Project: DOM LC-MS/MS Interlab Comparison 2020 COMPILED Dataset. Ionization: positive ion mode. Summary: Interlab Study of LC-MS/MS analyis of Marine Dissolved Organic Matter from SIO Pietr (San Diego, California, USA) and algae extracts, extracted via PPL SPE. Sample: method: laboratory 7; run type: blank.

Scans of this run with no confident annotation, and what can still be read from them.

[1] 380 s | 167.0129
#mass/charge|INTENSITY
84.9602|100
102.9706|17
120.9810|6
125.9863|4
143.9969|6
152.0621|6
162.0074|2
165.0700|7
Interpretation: Reads as inorganic or metal-containing ion.

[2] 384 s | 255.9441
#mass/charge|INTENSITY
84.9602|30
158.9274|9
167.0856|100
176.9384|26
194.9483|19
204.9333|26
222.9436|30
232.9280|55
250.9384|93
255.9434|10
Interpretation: Reads as inorganic or metal-containing ion.

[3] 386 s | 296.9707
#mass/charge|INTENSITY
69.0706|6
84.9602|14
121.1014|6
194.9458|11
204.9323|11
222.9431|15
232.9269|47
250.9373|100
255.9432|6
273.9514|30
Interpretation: Reads as inorganic or metal-containing ion.

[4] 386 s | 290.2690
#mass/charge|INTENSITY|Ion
55.0550|3|C4H7+
69.0705|7|C5H9+
83.0860|5|C6H11+
88.0762|5|C4H10NO+
97.1016|4|C7H13+
106.0866|15|C4H12NO2+
111.1171|2|C8H15+
118.0865|17|C5H12NO2+
272.2582|42|
290.2688|100|C16H36NO3+ (precursor)
Interpretation: Ion C16H36NO3+, likely [M+H]+ of C16H35NO3; structure open. Class: Organonitrogen compounds.
Possible structures for C16H35NO3 [M+H]+ (probability): 14% 1-[bis(2-hydroxyethyl)amino]dodecan-2-ol, CCCCCCCCCCC(O)CN(CCO)CCO; 86% not listed

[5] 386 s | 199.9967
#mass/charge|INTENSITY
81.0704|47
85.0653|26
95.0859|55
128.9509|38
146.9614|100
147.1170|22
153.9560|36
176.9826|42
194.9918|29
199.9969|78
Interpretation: Reads as iron adduct ion (FeC2H9N4O2Na+).

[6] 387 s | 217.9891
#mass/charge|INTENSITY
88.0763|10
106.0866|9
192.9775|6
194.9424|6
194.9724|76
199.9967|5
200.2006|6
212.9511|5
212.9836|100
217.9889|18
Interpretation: Reads as inorganic or metal-containing ion.

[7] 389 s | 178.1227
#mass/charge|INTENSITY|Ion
58.0659|4|C3H8N+
60.0451|21|C2H6NO+
83.0861|6|C6H11+ loss of C5H5NO
88.0220|9|
91.0547|100|C7H7+ loss of C4H9NO
97.1016|7|C7H13+ loss of C4H3NO
119.0494|8|C8H7O+ loss of C3H9N
119.0857|56|C9H11+ loss of C2H5NO
125.0964|3|
178.1225|42|C11H16NO+ (precursor)
Interpretation: Tentatively CC(=O)NC(C)Cc1ccccc1 (C11H15NO, [M+H]+). Class: Benzene and substituted derivatives.
Possible structures for C11H15NO [M+H]+ (probability): 57% CC(=O)NC(C)Cc1ccccc1; 43% not listed

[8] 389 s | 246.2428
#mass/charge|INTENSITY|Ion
69.0705|8|C5H9+
74.0606|22|C3H8NO+
84.9601|13|
97.1014|7|C7H13+
173.0055|25|
212.9136|7|
228.2321|85|C14H30NO+ loss of H2O
240.9106|24|
241.1051|12|
246.2427|100|C14H32NO2+ (precursor)
Interpretation: Ion C14H32NO2+, likely [M+H]+ of C14H31NO2; structure open.

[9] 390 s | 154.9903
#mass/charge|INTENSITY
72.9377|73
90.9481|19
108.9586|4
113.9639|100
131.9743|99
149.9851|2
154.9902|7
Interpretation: Reads as inorganic or metal-containing ion.

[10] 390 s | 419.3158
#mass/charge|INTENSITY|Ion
57.0707|37|C4H9+
71.0862|100|C5H11+
85.1017|47|C6H13+
90.9772|12|
127.1484|4|C9H19+
149.0234|68|C8H5O3+
167.0339|6|C8H7O4+
220.9345|4|
300.9158|4|
350.8936|4|
Interpretation: Ion C26H43O4+, likely [M+H]+ of C26H42O4; structure open. Class: Benzene and substituted derivatives.
Possible structures for C26H42O4 [M+H]+ (probability): 30% Diisononyl phthalate, CC(C)CCCCCCOC(=O)c1ccccc1C(=O)OCCCCCCC(C)C; 5% Bis(3,5,5-trimethylhexyl) phthalate, CC(CCOC(=O)c1ccccc1C(=O)OCCC(C)CC(C)(C)C)CC(C)(C)C; 3% bis(2,4-dimethylheptyl) benzene-1,2-dicarboxylate, CCCC(C)CC(C)COC(=O)c1ccccc1C(=O)OCC(C)CC(C)CCC; 62% not listed

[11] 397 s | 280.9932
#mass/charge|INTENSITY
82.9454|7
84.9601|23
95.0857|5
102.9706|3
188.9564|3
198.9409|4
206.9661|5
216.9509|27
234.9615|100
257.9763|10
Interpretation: Reads as inorganic or metal-containing ion.

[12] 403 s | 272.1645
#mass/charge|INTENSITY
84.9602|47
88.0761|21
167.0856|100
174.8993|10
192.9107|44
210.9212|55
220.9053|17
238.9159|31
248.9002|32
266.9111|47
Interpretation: Ion formula C17H22NO2+; adduct and structure open. Much of the strong signal is not assigned to this ion.

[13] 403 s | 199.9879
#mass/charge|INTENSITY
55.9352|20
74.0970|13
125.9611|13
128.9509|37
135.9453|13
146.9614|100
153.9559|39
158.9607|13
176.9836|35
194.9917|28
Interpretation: Reads as inorganic or metal-containing ion.

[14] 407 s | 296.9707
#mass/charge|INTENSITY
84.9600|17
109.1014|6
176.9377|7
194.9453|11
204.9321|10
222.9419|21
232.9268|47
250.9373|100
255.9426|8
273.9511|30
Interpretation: Reads as inorganic or metal-containing ion.

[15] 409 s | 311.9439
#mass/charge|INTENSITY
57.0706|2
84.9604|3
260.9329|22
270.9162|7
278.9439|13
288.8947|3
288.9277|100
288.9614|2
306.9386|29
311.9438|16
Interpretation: Reads as inorganic or metal-containing ion.

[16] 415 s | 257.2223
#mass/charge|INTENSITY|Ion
81.0704|4|C6H9+
95.0859|8|C7H11+
97.1016|4|
121.1015|4|C9H13+
177.1638|6|C13H21+ loss of CH8N2O2
194.1904|19|C13H24N+ loss of CH5NO2
195.1742|4|C13H23O+ loss of CH6N2O
212.2009|4|C13H26NO+ loss of CH3NO
240.1957|100|C14H26NO2+ loss of NH3
257.2218|6|C14H29N2O2+ (precursor)
Interpretation: Ion C14H29N2O2+, likely [M+H]+ of C14H28N2O2; structure open. Class: Fatty Acyls.
Possible structures (probability): 44% tetradecanediamide, NC(=O)CCCCCCCCCCCCC(N)=O as [M+H]+; 7% 13-cyanotridecanoic acid, N#CCCCCCCCCCCCCC(=O)O as [M+NH4]+; 49% not listed

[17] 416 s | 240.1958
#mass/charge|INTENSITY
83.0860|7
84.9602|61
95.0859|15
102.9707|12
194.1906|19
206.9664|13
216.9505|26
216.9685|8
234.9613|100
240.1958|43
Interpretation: Ion formula C14H26NO2+; adduct and structure open. Another ion of the same compound would help confirm this. Much of the strong signal is not assigned to this ion.

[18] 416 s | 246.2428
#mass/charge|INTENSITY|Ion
62.0608|10|C2H8NO+
69.0705|10|C5H9+
74.0606|14|C3H8NO+
83.0861|7|C6H11+
97.1016|8|C7H13+
173.0057|15|
228.2321|35|C14H30NO+ loss of H2O
240.9097|11|
241.1044|6|
246.2427|100|C14H32NO2+ (precursor)
Interpretation: Ion C14H32NO2+, likely [M+H]+ of C14H31NO2; structure open.
Possible structures for C14H31NO2 [M+H]+ (probability): 10% CCCCCCCCCCCCC(O)CNO; 9% 1-(2-hydroxyethylamino)dodecan-2-ol, CCCCCCCCCCC(O)CNCCO; 81% not listed

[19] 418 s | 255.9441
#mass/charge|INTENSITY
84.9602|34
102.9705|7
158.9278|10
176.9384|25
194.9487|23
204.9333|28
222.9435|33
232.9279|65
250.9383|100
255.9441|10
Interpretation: Reads as inorganic or metal-containing ion.

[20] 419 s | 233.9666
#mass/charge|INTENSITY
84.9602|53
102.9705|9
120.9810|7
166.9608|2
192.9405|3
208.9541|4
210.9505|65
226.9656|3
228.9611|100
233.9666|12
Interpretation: Reads as inorganic or metal-containing ion.

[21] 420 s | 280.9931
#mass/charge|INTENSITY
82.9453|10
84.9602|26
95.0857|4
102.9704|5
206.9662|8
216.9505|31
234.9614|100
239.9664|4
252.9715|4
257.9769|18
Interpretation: Reads as inorganic or metal-containing ion.

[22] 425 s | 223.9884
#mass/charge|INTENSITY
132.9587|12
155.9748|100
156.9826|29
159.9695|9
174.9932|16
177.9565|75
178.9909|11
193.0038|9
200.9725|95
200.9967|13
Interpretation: Reads as inorganic or metal-containing ion.

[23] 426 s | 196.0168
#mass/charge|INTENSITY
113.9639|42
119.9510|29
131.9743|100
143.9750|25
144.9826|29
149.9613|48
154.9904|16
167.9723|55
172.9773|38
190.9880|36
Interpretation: Reads as inorganic or metal-containing ion.

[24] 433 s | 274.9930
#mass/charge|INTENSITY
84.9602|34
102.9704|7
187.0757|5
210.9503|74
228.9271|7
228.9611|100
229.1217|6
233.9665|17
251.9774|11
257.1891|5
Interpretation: Reads as inorganic or metal-containing ion.

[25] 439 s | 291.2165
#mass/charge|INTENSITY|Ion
57.0343|100|C3H5O+
59.0499|28|C3H7O+
81.0705|5|C6H9+
88.0763|3|
99.0808|16|C6H11O+
101.0966|3|
115.0756|10|C6H11O2+
117.0912|4|C6H13O2+
157.1225|15|C9H17O2+
229.2356|11|
Interpretation: Ion C15H31O5+, likely [M+H]+ of C15H30O5; structure open. Class: Organooxygen compounds.
Possible structures (probability): 34% C=CCOCC(C)OCC(C)OCC(C)OCC(C)O as [M+H]+; 12% 2-[2-[2-(2-prop-2-enoxypropoxy)propoxy]propoxy]propan-1-ol, C=CCOC(C)COC(C)COC(C)COC(C)CO as [M+H]+; 7% PPG (5), CC(O)COC(C)COC(C)COC(C)COC(C)CO as [M+H-H2O]+; 47% not listed

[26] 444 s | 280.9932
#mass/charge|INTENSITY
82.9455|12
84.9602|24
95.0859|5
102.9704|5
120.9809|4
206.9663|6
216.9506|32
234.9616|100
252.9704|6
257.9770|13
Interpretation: Reads as inorganic or metal-containing ion.

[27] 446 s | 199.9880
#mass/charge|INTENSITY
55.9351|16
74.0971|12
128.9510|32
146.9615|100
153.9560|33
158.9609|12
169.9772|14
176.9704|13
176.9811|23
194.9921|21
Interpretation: Reads as inorganic or metal-containing ion.

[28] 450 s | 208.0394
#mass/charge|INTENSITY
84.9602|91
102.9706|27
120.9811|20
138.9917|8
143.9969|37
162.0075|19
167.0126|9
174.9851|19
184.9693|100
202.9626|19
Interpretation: Reads as inorganic or metal-containing ion.

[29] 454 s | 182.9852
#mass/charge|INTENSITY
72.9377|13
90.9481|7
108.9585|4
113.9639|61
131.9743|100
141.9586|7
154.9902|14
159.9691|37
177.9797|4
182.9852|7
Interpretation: Reads as inorganic or metal-containing ion.

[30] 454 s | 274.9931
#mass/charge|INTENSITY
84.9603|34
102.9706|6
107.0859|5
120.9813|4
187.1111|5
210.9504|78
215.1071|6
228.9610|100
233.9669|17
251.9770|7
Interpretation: Reads as inorganic or metal-containing ion.

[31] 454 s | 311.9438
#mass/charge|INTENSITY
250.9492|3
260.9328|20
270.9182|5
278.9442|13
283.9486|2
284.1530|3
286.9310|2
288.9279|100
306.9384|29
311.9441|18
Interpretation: Reads as inorganic or metal-containing ion.

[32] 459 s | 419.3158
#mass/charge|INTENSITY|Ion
52.0834|3|
57.0706|42|C4H9+
71.0862|100|C5H11+
85.1017|59|C6H13+
90.9772|11|
127.1483|7|C9H19+
149.0233|70|C8H5O3+
167.0334|3|
282.9046|3|
300.9146|3|
Interpretation: Ion C26H43O4+, likely [M+H]+ of C26H42O4; structure open. Class: Benzene and substituted derivatives.
Possible structures for C26H42O4 [M+H]+ (probability): 30% Diisononyl phthalate, CC(C)CCCCCCOC(=O)c1ccccc1C(=O)OCCCCCCC(C)C; 5% Bis(3,5,5-trimethylhexyl) phthalate, CC(CCOC(=O)c1ccccc1C(=O)OCCC(C)CC(C)(C)C)CC(C)(C)C; 3% bis(2,4-dimethylheptyl) benzene-1,2-dicarboxylate, CCCC(C)CC(C)COC(=O)c1ccccc1C(=O)OCC(C)CC(C)CCC; 62% not listed

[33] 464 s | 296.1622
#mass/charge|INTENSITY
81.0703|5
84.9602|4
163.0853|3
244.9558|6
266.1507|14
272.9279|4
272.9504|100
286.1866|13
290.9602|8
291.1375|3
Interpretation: Best ion formula, uncertain: C13H27ClNO4+. Another ion of the same compound would help confirm this. Much of the strong signal is not assigned to this ion.

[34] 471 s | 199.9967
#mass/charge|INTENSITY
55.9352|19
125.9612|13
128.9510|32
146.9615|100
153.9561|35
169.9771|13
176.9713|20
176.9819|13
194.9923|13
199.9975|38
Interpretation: Reads as iron adduct ion (FeC2H9N4O2Na+).
